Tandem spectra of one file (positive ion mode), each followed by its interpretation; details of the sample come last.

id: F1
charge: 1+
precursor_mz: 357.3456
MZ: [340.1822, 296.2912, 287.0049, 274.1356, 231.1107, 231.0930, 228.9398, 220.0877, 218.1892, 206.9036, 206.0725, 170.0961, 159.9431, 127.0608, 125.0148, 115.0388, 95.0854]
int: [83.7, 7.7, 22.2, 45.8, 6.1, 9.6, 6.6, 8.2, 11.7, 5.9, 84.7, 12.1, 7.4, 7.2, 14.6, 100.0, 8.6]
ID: Small ions: 115.0388 C5H7O3+, 95.0854 C7H11+. tR 18.5 min.

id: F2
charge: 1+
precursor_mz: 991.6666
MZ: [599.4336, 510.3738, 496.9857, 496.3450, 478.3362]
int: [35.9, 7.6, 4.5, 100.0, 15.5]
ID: Tentative composition C48H101N2O14P2+. Likely class: Glycerophospholipids. (p = 0.82). tR 18.0 min.
Peak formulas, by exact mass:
m/z 599.4336 C30H63O11+

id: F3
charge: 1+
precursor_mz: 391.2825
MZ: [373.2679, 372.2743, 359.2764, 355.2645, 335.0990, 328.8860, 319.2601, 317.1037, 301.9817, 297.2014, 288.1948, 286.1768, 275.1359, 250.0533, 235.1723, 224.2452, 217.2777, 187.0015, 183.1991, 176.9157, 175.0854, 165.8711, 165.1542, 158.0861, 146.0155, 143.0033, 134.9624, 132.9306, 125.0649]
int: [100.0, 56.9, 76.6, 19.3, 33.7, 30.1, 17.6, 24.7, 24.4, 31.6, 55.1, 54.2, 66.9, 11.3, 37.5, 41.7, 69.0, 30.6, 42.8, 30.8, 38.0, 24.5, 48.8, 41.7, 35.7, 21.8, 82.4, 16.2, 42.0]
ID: Tentative composition C24H39O4+. tR 18.9 min.

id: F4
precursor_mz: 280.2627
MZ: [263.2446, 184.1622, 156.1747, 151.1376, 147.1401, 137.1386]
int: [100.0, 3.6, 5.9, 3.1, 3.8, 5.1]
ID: Composition C18H34NO+; not identified further. This scan alone may not settle the call. Much of the strong signal is not assigned to this ion. tR 18.3 min.

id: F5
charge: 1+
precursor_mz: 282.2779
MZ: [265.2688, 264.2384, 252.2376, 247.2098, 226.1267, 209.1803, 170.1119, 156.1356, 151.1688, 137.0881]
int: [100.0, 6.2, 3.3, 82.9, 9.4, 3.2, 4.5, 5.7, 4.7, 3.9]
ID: Tentative composition C18H36NO+. tR 18.5 min.

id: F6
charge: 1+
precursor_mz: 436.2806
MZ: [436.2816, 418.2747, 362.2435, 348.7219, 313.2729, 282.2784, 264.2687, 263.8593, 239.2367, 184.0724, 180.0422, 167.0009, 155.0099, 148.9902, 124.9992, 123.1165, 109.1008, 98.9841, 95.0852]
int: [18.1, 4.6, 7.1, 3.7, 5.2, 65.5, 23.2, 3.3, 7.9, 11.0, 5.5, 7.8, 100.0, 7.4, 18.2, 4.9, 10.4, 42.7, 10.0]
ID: Tentatively the lipid LPE O-16:2 (C21H42NO6P, [M+H]+). (p = 0.67). tR 19.0 min.
Peak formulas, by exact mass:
m/z 95.0852 C7H11+
m/z 98.9841 H4O4P+
m/z 109.1008 C8H13+
m/z 123.1165 C9H15+
m/z 124.9992 C2H6O4P+
m/z 155.0099 C3H8O5P+
m/z 180.0422 C5H11NO4P+
m/z 184.0724 C5H15NO4P+
m/z 239.2367 C16H31O+ (C5H12NO5P lost)
m/z 264.2687 C18H34N+ (C3H9O6P lost)
m/z 282.2784 C18H36NO+ (C3H7O5P lost)
m/z 313.2729 C19H37O3+ (C2H6NO3P lost)
m/z 362.2435 C18H37NO4P+ (C3H6O2 lost)
m/z 436.2816 C21H43NO6P+ precursor

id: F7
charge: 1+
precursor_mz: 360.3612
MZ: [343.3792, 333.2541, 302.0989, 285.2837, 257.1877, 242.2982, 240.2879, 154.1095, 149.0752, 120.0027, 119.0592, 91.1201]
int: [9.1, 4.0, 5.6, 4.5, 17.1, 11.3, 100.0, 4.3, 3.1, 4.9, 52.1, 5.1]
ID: Composition C25H46N+; not identified further. This scan alone may not settle the call. tR 18.9 min.

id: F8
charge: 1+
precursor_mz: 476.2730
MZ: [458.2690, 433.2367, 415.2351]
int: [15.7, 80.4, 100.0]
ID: Tentative composition C21H44NNaO7P+. This scan alone may not settle the call. Much of the strong signal is not assigned to this ion. tR 18.7 min.

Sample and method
Source: Mus musculus
Acquired on: LTQ Orbitrap Velos
Run details: treatment: West Nile virus E218A mutant; material: brain cortex; strain: C57BL/6J; extract: MPLEx chloroform/methanol, lipid phase; time: 4 days; method: LC-MS/MS lipidomics, positive mode, C18 150 mm
Project: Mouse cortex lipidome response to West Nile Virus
Tags: omics, lipidomics, WNV
MassIVE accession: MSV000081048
